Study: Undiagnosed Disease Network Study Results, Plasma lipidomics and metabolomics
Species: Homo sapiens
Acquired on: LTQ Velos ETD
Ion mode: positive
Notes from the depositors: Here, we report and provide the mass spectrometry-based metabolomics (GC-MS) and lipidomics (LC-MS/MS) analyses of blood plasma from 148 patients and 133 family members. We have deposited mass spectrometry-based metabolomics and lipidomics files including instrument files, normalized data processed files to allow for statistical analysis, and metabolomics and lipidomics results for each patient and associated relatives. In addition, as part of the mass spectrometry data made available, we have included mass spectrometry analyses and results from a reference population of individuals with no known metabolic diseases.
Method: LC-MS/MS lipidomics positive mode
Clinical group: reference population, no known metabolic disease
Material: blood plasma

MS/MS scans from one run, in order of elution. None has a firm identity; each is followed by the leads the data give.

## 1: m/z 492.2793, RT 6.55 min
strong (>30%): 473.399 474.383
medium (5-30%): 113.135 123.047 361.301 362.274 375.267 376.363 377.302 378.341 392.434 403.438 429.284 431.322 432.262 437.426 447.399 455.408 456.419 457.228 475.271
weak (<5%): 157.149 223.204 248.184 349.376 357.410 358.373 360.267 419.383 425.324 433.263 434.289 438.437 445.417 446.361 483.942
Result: Ion formula C23H42NO10+; adduct and structure open. This scan alone may not settle the call. Much of the strong signal is not assigned to this ion.

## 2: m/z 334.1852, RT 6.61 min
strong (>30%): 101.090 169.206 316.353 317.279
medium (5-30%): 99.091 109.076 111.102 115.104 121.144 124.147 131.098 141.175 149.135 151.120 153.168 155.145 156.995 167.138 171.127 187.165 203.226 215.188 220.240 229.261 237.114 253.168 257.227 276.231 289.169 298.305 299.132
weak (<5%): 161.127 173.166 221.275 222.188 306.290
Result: Fragments with one fitting formula: 109.076 C6H9N2+, 99.091 C5H11N2+.

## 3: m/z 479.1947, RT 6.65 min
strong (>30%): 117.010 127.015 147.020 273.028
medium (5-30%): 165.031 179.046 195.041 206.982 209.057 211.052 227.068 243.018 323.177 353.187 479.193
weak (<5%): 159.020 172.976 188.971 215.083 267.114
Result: Likely formula C21H36O8P2 ([M+H]+, ion C21H37O8P2+).
Possible structures for C21H36O8P2 [M+H]+ (probability): COP(=O)(OC)OCC1(CO)COP(Oc2ccc(C(C)(C)C)cc2C(C)(C)C)OC1 (in silico), p=0.13; none of these, p=0.87
Peak assignments: 127.015 = C2H8O4P+; 147.020 = C5H8O3P+; 159.020 = C6H8O3P+; 165.031 = C5H10O4P+; 179.046 = C6H12O4P+; 195.041 = C6H12O5P+; 206.982 = C2H9O7P2+; 209.057 = C7H14O5P+; 211.052 = C10H12O3P+; 243.018 = C6H13O6P2+; 273.028 = C7H15O7P2+; 323.177 = C18H28O3P+; 353.187 = C19H30O4P+; 479.193 = C21H37O8P2+ (precursor)

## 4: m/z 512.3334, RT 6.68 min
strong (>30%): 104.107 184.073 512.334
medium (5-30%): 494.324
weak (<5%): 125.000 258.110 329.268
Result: A weak lead: LPC 16:0;O, C24H50NO8P, [M+H]+.
Peak assignments: 104.107 = C5H14NO+; 184.073 = C5H15NO4P+; 258.110 = C8H21NO6P+; 494.324 = C24H49NO7P+ (H2O lost); 512.334 = C24H51NO8P+ (precursor)

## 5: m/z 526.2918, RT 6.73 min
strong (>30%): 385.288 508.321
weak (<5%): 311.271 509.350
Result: Ion formula C27H45NO7P+; adduct and structure open. This scan alone may not settle the call. Much of the strong signal is not assigned to this ion.

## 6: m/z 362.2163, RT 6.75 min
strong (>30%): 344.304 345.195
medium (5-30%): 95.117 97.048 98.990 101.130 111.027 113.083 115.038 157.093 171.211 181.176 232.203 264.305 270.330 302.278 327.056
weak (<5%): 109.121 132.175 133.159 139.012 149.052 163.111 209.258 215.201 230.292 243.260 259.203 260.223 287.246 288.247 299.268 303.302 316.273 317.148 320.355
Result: Ion formula C17H32NO7+; adduct and structure open. This scan alone may not settle the call. Much of the strong signal is not assigned to this ion.

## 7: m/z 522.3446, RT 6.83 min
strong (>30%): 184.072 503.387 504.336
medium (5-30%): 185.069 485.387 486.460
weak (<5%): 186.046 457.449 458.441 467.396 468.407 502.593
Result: Ion formula C26H51NO7P+; adduct and structure open. The selected precursor is its M+2 isotope peak.

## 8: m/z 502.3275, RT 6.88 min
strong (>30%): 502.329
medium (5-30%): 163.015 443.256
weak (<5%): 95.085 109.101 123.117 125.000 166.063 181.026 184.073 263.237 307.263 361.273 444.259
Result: Probably LPC O-18:4, C26H48NO6P, as [M+H]+.
Peak assignments: 95.085 = C7H11+; 125.000 = C2H6O4P+; 163.015 = C5H8O4P+; 181.026 = C5H10O5P+; 184.073 = C5H15NO4P+; 263.237 = C18H31O+; 361.273 = C23H37O3+; 443.256 = C23H40O6P+ (C3H9N lost); 502.329 = C26H49NO6P+ (precursor)

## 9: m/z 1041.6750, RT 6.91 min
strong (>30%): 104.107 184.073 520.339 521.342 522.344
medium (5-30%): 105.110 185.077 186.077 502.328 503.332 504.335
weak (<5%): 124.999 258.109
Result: Ion formula probably C52H101N2O14P2+. The selected precursor is its M+2 isotope peak.

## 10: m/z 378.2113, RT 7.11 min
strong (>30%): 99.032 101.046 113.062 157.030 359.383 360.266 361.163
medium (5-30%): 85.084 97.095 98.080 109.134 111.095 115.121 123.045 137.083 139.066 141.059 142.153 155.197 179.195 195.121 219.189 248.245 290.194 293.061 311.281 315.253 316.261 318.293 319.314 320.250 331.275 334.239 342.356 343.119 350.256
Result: Ion formula probably C17H32NO8+. This scan alone may not settle the call. Much of the strong signal is not assigned to this ion.

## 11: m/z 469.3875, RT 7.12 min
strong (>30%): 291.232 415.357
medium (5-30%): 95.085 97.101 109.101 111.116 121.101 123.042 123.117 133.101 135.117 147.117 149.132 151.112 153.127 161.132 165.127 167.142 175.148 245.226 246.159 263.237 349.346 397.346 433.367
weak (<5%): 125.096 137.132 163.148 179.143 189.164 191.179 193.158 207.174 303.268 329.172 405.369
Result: Likely formula C28H52O5 ([M+H]+, ion C28H53O5+).
Peak assignments: 95.085 = C7H11+; 97.101 = C7H13+; 109.101 = C8H13+; 111.116 = C8H15+; 121.101 = C9H13+; 123.117 = C9H15+; 133.101 = C10H13+; 135.117 = C10H15+; 137.132 = C10H17+; 147.117 = C11H15+; 149.132 = C11H17+; 151.112 = C10H15O+; 153.127 = C10H17O+; 161.132 = C12H17+; 163.148 = C12H19+; 165.127 = C11H17O+; 167.142 = C11H19O+; 175.148 = C13H19+; 189.164 = C14H21+; 193.158 = C13H21O+; 245.226 = C18H29+; 263.237 = C18H31O+; 349.346 = C24H45O+; 397.346 = C28H45O+ (H8O4 lost); 415.357 = C28H47O2+ (3 H2O lost); 433.367 = C28H49O3+ (2 H2O lost)

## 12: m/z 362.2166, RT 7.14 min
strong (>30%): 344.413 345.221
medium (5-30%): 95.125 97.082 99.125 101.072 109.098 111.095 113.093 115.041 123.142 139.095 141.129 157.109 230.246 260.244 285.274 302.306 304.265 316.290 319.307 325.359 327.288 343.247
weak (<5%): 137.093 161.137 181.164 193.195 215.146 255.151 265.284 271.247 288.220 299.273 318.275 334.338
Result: Ion formula C17H32NO7+; adduct and structure open. This scan alone may not settle the call. Much of the strong signal is not assigned to this ion.

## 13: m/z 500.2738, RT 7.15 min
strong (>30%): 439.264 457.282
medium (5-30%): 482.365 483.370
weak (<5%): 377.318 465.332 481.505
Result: Ion formula C23H44NNaO7P+; adduct and structure open. This scan alone may not settle the call.

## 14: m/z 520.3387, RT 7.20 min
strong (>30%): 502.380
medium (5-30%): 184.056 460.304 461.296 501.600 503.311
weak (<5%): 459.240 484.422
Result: Ion formula probably C26H51NO7P+. This scan alone may not settle the call. Much of the strong signal is not assigned to this ion.

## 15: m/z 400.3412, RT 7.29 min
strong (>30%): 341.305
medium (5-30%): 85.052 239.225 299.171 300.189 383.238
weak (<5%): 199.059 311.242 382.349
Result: Ion formula C23H46NO4+; adduct and structure open. This scan alone may not settle the call.
Peak assignments: 341.305 = C21H41O3+ (C2H5NO lost)

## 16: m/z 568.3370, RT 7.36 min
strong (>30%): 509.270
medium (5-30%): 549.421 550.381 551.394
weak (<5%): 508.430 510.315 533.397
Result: Ion formula probably C28H52NNaO7P+. This scan alone may not settle the call. Much of the strong signal is not assigned to this ion.
